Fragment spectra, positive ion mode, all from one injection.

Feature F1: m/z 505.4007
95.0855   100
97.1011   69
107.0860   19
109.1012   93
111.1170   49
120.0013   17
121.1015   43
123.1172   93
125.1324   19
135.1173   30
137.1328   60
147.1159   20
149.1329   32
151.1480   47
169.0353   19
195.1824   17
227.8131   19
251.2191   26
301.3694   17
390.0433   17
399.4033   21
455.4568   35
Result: Tentative composition C30H53N2O4+. This scan alone may not settle the call. Estimated probability 0.80. Eluted at 62.3 min.
Annotated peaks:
  m/z 95.0855 C7H11+
  m/z 97.1011 C7H13+
  m/z 107.0860 C8H11+
  m/z 109.1012 C8H13+
  m/z 111.1170 C8H15+
  m/z 121.1015 C9H13+
  m/z 123.1172 C9H15+
  m/z 125.1324 C9H17+
  m/z 135.1173 C10H15+
  m/z 137.1328 C10H17+
  m/z 149.1329 C11H17+
  m/z 151.1480 C11H19+

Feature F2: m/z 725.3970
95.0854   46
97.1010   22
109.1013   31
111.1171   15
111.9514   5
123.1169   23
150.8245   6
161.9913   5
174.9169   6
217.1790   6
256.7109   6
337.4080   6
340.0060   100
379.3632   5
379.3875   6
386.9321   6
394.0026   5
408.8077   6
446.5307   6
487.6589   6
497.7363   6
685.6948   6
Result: Low-mass fragments fit 123.1169 C9H15+, 111.1171 C8H15+, 109.1013 C8H13+, 97.1010 C7H13+, 95.0854 C7H11+. No confident formula. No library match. Eluted at 62.4 min.

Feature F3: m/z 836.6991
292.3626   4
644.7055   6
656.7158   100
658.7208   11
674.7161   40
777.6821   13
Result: The ion is C50H94NO8+. This scan alone may not settle the call. Eluted at 62.7 min.

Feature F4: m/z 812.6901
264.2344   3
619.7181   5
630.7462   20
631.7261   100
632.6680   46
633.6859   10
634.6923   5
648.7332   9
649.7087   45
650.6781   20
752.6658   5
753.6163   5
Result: Tentative composition C48H92NO8+. The selected precursor is its M+2 isotope peak. Eluted at 62.7 min.

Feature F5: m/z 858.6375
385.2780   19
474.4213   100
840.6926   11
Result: Tentatively the lipid PE 46:6 (C51H90NO8P, [M+H-H2O]+). This scan alone may not settle the call. Estimated probability 0.70. Eluted at 62.9 min.
Annotated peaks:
  m/z 385.2780 C28H35N+•

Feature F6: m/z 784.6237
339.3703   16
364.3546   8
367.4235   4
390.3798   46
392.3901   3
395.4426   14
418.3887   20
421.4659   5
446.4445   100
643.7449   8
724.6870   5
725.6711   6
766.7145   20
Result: The ion is C45H87NO7P+. This scan alone may not settle the call. Eluted at 63.1 min.

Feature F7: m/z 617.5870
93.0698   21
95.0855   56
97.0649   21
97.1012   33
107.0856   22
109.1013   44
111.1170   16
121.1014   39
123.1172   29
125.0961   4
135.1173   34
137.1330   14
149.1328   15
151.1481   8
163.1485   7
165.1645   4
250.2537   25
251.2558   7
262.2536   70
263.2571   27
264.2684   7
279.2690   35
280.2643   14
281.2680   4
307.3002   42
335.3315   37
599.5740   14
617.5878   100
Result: Tentative composition C41H77O3+. This scan alone may not settle the call. Estimated probability 0.75. Eluted at 63.2 min.
Annotated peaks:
  m/z 93.0698 C7H9+
  m/z 95.0855 C7H11+
  m/z 97.0649 C6H9O+
  m/z 97.1012 C7H13+
  m/z 107.0856 C8H11+
  m/z 109.1013 C8H13+
  m/z 111.1170 C8H15+
  m/z 121.1014 C9H13+
  m/z 123.1172 C9H15+
  m/z 125.0961 C8H13O+
  m/z 135.1173 C10H15+
  m/z 137.1330 C10H17+
  m/z 149.1328 C11H17+
  m/z 151.1481 C11H19+
  m/z 163.1485 C12H19+
  m/z 165.1645 C12H21+
  m/z 279.2690 C19H35O+
  m/z 307.3002 C21H39O+
  m/z 335.3315 C23H43O+
  m/z 617.5878 C41H77O3+ (precursor)

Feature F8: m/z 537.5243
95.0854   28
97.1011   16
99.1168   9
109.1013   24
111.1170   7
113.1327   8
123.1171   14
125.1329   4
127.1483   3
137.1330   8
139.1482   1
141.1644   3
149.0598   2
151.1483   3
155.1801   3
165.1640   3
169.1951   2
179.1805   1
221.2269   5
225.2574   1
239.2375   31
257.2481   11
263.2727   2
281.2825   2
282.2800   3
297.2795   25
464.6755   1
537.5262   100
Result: Tentative composition C35H69O3+. Another ion of the same compound would help confirm this. Estimated probability 0.67. Eluted at 63.3 min.
Annotated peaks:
  m/z 95.0854 C7H11+
  m/z 97.1011 C7H13+
  m/z 99.1168 C7H15+
  m/z 109.1013 C8H13+
  m/z 111.1170 C8H15+
  m/z 113.1327 C8H17+
  m/z 123.1171 C9H15+
  m/z 125.1329 C9H17+
  m/z 127.1483 C9H19+
  m/z 137.1330 C10H17+
  m/z 139.1482 C10H19+
  m/z 141.1644 C10H21+
  m/z 151.1483 C11H19+
  m/z 155.1801 C11H23+
  m/z 165.1640 C12H21+
  m/z 169.1951 C12H25+
  m/z 179.1805 C13H23+
  m/z 221.2269 C16H29+
  m/z 225.2574 C16H33+
  m/z 239.2375 C16H31O+
  m/z 257.2481 C16H33O2+
  m/z 263.2727 C19H35+
  m/z 297.2795 C19H37O2+
  m/z 537.5262 C35H69O3+ (precursor)

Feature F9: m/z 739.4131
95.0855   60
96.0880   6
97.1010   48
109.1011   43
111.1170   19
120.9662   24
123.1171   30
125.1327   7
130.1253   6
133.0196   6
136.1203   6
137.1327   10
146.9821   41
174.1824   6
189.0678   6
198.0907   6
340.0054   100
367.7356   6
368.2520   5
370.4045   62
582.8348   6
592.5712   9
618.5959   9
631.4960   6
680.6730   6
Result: Low-mass fragments fit 137.1327 C10H17+, 125.1327 C9H17+, 123.1171 C9H15+, 111.1170 C8H15+, 109.1011 C8H13+, 97.1010 C7H13+, 95.0855 C7H11+. No confident formula. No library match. Eluted at 63.3 min.

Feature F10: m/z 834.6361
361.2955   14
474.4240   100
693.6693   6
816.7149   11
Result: The ion is C49H89NO7P+. Likely class: Glycerophospholipids. This scan alone may not settle the call. Estimated probability 0.91. Eluted at 63.4 min.

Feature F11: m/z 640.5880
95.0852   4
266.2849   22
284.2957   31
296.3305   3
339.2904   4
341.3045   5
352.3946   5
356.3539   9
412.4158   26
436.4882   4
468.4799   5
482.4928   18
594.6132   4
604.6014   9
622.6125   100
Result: The ion is C39H78NO5+. Eluted at 63.4 min.

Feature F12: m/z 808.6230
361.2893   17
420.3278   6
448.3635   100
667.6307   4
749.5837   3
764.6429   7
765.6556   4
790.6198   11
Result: The ion is C47H87NO7P+. This scan alone may not settle the call. Eluted at 63.6 min.

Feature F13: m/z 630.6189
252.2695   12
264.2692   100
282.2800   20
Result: Tentatively the lipid Cer 42:2;O2 (C42H81NO3, [M+H-H2O]+). Estimated probability 0.67. Eluted at 63.9 min.
Annotated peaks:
  m/z 252.2695 C17H34N+
  m/z 264.2692 C18H34N+
  m/z 282.2800 C18H36NO+

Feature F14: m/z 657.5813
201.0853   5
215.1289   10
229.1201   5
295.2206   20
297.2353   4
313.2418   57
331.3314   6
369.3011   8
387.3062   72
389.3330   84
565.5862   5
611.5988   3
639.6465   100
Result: The ion is C43H77O4+. This scan alone may not settle the call. Some main peaks are unassigned, so the spectrum may be mixed. Eluted at 64.0 min.

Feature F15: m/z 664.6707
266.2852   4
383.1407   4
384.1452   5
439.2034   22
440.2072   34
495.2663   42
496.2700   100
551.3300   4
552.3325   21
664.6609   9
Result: Reads as inorganic or metal-containing ion. This scan alone may not settle the call. Estimated probability 0.77. Eluted at 64.1 min.

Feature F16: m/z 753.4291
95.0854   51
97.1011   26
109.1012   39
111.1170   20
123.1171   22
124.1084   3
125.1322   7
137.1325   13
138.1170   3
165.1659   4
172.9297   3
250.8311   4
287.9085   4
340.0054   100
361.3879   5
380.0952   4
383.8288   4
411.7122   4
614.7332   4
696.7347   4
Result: Low-mass fragments fit 137.1325 C10H17+, 125.1322 C9H17+, 123.1171 C9H15+, 111.1170 C8H15+, 109.1012 C8H13+, 97.1011 C7H13+, 95.0854 C7H11+. No confident formula. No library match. Eluted at 64.2 min.

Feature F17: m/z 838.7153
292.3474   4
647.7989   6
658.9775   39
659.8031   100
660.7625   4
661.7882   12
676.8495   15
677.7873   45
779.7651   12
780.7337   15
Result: The ion is C50H96NO8+. This scan alone may not settle the call. Some main peaks are unassigned, so the spectrum may be mixed. Eluted at 64.5 min.

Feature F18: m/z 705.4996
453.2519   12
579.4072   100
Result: Tentative composition C42H70N2NaO3S+. This scan alone may not settle the call. Estimated probability 0.70. Eluted at 64.6 min.
Annotated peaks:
  m/z 579.4072 C35H58NNaO2S+•

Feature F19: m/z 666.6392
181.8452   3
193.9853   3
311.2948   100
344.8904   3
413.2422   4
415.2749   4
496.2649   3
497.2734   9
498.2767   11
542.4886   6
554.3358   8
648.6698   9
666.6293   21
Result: Tentative composition C42H84NO4+. Estimated probability 0.66. Eluted at 64.7 min.
Annotated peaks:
  m/z 311.2948 C20H39O2+
Possible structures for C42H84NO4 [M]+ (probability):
  36% dimethylbis[2-(octadecanoyloxy)ethyl]azanium, CCCCCCCCCCCCCCCCCC(=O)OCC[N+](C)(C)CCOC(=O)CCCCCCCCCCCCCCCCC
  64% something else

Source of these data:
Organism: Homo sapiens
Acquired on: LTQ Orbitrap Velos
This injection: material: Calu-3 2B4 cells; method: lipidomics, positive mode; time: 0 hours; treatment: icMERS-CoV infection
Dataset: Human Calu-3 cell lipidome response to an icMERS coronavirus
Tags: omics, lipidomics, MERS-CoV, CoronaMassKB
